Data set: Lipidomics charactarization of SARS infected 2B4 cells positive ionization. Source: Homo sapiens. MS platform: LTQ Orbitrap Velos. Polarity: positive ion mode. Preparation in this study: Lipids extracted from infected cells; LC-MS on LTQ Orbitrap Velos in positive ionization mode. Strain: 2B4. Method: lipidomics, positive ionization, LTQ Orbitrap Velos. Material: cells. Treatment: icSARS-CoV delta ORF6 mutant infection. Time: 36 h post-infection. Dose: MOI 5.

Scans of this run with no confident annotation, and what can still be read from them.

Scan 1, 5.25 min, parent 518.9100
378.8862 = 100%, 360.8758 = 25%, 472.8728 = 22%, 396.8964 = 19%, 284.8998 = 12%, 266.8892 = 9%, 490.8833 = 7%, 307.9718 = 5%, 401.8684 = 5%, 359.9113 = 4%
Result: Likely inorganic or metal-containing ion. (p = 0.80)

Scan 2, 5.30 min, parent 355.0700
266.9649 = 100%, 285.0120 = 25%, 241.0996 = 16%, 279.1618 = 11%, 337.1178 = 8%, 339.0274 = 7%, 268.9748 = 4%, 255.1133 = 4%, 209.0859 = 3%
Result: Likely siloxane background ion. A better scan would help confirm this. (p = 0.93)

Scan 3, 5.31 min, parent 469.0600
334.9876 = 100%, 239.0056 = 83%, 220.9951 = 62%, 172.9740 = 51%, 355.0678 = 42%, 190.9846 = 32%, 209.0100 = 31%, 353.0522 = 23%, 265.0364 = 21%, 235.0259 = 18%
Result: Likely metal adduct ion. (p = 0.51)

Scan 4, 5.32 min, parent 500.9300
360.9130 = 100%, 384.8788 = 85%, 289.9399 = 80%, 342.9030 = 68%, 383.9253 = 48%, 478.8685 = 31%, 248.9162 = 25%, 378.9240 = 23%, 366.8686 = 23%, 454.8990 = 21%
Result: Likely inorganic or metal-containing ion. (p = 0.80)

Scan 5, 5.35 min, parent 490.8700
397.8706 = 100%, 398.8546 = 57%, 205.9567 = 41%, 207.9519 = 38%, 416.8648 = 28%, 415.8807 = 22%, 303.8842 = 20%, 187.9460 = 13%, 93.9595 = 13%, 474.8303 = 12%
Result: Likely inorganic or metal-containing ion. (p = 0.80)

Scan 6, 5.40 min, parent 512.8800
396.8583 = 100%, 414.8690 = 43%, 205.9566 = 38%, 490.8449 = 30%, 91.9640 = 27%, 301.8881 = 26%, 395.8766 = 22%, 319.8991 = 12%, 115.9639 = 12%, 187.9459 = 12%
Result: Likely inorganic or metal-containing ion. (p = 0.80)

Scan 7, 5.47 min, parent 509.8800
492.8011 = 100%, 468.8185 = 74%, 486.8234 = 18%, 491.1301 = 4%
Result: Likely inorganic or metal-containing ion. (p = 0.65)

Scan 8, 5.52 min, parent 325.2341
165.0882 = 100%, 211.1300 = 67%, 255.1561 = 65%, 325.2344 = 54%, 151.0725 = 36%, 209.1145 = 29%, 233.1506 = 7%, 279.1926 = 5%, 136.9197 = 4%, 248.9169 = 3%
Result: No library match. Tentative formulas, best first: C17H34NaO4+ (score 0.15, explains 82%).

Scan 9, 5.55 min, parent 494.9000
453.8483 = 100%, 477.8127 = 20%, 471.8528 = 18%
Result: Likely inorganic or metal-containing ion. A better scan would help confirm this. (p = 0.78)

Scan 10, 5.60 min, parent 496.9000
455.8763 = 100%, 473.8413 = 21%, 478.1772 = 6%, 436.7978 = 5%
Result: Likely inorganic or metal-containing ion. A better scan would help confirm this. (p = 0.75)

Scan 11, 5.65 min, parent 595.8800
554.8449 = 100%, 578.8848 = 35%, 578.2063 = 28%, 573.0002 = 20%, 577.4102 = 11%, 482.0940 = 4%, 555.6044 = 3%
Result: Likely inorganic or metal-containing ion. A better scan would help confirm this. (p = 0.78)

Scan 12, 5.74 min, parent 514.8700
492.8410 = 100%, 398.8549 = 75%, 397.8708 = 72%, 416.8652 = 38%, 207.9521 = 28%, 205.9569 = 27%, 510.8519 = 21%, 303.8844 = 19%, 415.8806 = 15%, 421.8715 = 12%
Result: Likely inorganic or metal-containing ion. (p = 0.80)

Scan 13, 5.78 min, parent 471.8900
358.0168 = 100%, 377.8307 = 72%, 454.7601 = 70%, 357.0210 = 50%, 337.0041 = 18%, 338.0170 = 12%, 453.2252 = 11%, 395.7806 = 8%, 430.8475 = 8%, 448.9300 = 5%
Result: Likely inorganic or metal-containing ion. A better scan would help confirm this. (p = 0.78)

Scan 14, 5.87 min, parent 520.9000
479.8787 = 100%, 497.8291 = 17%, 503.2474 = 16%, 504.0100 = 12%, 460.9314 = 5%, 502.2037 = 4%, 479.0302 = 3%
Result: Likely inorganic or metal-containing ion. A better scan would help confirm this. (p = 0.52)

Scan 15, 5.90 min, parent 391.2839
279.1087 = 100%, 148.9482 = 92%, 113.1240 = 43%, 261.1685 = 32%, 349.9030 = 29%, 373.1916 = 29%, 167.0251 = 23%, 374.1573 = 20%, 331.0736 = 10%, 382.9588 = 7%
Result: Best ion formula, uncertain: C24H39O4+. A better scan would help confirm this. Some main peaks are unassigned, so the spectrum may be mixed.

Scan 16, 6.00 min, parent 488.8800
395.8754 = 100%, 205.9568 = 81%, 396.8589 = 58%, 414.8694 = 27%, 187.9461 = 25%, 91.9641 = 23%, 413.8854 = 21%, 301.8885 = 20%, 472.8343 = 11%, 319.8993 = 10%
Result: Likely inorganic or metal-containing ion. (p = 0.80)

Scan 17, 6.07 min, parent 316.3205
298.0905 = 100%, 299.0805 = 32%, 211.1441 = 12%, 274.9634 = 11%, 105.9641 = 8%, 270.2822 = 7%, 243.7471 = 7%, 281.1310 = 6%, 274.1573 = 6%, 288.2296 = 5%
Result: Best ion formula, uncertain: C19H42NO2+. Some main peaks are unassigned, so the spectrum may be mixed.

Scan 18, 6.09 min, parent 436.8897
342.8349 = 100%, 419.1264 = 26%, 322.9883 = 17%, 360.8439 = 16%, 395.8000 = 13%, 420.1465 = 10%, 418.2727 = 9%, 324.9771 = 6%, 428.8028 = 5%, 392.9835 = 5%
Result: Likely inorganic or metal-containing ion. A better scan would help confirm this. (p = 0.78)

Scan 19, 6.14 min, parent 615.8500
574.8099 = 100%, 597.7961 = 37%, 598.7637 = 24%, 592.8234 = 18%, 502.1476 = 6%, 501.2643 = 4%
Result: Likely inorganic or metal-containing ion. A better scan would help confirm this. (p = 0.78)

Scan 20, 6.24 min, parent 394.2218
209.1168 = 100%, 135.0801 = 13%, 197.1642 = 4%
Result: Likely Bisphenol A bis(2,3-dihydroxypropyl) ether, CC(C)(c1ccc(OCC(O)CO)cc1)c1ccc(OCC(O)CO)cc1 (C21H28O6, [M+NH4]+). Class: Benzene and substituted derivatives. A better scan would help confirm this. (p = 0.87).
Peak formulas, by exact mass: 135.0801 C9H11O+; 209.1168 C12H17O3+ (*C(C)(C)c1ccc(OCC(O)CO)cc1)
Structure candidates for C21H28O6 [M+NH4]+, most likely first: Bisphenol A bis(2,3-dihydroxypropyl) ether, CC(C)(c1ccc(OCC(O)CO)cc1)c1ccc(OCC(O)CO)cc1 0.87; other 0.13

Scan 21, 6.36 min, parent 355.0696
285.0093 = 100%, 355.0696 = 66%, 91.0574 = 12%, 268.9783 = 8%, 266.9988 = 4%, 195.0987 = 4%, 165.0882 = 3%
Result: Likely siloxane background ion. (p = 0.95)

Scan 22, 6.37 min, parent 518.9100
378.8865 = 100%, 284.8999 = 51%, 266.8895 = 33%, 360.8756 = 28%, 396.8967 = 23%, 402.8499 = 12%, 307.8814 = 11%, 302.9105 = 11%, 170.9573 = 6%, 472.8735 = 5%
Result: Likely inorganic or metal-containing ion. (p = 0.80)

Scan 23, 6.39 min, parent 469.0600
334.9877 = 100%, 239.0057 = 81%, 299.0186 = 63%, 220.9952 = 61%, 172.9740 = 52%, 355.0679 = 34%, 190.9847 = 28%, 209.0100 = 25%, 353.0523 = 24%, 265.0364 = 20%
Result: Likely metal adduct ion. (p = 0.51)

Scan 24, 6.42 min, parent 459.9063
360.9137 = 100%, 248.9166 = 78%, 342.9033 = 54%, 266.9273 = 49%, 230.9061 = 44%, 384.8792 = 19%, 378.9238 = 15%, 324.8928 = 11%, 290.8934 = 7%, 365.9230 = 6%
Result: Likely inorganic or metal-containing ion. (p = 0.80)

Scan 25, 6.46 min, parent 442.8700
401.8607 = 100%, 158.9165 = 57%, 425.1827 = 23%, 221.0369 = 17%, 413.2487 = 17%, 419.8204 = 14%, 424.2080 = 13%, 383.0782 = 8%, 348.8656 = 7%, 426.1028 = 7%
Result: Likely inorganic or metal-containing ion. A better scan would help confirm this. (p = 0.77)

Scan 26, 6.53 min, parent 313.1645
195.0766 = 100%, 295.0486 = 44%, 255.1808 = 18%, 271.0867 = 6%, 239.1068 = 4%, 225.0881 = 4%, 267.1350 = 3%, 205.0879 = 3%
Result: Best ion formula, uncertain: C16H25O6+. A better scan would help confirm this. Some main peaks are unassigned, so the spectrum may be mixed.

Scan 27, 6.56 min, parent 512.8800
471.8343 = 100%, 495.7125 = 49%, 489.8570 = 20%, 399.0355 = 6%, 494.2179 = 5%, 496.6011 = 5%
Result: Likely inorganic or metal-containing ion. A better scan would help confirm this. (p = 0.78)

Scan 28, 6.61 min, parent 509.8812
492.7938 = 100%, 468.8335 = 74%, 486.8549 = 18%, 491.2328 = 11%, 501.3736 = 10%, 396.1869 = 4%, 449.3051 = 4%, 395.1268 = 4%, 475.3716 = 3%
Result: Likely inorganic or metal-containing ion. A better scan would help confirm this. (p = 0.78)

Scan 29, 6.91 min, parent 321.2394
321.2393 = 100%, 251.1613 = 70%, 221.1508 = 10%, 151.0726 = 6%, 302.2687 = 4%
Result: Best ion formula, uncertain: C18H34NaO3+. A better scan would help confirm this. (p = 0.81).
Peak formulas, by exact mass: 151.0726 C7H12NaO2+; 221.1508 C12H22NaO2+; 251.1613 C13H24NaO3+ (C5H10 lost); 321.2393 precursor

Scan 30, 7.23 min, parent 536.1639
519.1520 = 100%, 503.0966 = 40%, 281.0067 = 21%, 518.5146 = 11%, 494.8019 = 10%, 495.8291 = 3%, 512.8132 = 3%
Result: Likely siloxane background ion. A better scan would help confirm this. (p = 0.93)
